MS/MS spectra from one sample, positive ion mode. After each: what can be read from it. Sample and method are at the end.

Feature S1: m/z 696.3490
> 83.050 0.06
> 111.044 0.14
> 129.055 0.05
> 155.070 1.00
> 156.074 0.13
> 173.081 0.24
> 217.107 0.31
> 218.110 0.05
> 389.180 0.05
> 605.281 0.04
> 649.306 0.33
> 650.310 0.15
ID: Tentative composition C32H55O16+. What was isolated is the M+1 isotope of that ion. Estimated probability 0.73. RT 5.0 min.

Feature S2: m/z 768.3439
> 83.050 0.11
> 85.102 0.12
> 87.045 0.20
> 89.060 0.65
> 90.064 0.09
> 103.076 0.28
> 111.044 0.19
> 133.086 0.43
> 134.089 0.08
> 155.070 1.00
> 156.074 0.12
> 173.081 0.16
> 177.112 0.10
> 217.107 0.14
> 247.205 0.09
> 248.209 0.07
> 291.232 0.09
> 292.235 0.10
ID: Low-mass fragments fit 89.060 C4H9O2+, 87.045 C4H7O2+, 85.102 C6H13+. No formula scored well. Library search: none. RT 6.6 min.

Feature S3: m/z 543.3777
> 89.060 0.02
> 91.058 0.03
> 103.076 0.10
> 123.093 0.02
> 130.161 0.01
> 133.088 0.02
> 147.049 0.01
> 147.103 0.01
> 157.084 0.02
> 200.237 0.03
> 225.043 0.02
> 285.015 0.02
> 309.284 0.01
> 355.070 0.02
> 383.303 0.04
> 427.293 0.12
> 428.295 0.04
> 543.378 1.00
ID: Tentative composition C30H52N2NaO5+. This ion alone may not settle the call. Estimated probability 0.68. RT 8.3 min.
Peaks: 103.076 C5H11O2+ | 123.093 C7H11N2+ | 130.161 C8H20N+ | 147.103 C7H15O3+ | 157.084 C6H14NaO3+ | 200.237 C13H30N+ | 383.303 C23H40N2NaO+ | 427.293 C24H40N2NaO3+ | 543.378 precursor

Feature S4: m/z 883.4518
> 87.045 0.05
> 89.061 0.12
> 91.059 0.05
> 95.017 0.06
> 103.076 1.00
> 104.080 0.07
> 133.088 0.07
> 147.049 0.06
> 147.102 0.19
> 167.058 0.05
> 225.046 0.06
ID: Low-mass fragments fit 89.061 C4H9O2+, 87.045 C4H7O2+. No formula scored well. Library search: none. RT 10.7 min.

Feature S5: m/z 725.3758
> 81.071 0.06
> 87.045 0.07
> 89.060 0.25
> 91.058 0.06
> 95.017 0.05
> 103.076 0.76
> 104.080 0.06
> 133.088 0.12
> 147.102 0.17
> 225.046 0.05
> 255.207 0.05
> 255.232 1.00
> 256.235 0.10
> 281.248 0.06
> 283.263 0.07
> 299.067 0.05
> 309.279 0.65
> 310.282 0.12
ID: Low-mass fragments fit 89.060 C4H9O2+, 87.045 C4H7O2+, 81.071 C6H9+. No formula scored well. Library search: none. RT 10.7 min.

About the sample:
Organism or sample type: Homo sapiens
Acquired on: Q Exactive
Preparation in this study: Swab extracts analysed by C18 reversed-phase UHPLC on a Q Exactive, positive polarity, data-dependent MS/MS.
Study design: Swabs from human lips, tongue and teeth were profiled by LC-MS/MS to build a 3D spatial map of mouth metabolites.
Material: mouth swab
Method: C18 RP-UHPLC, Q Exactive, positive mode
Dataset: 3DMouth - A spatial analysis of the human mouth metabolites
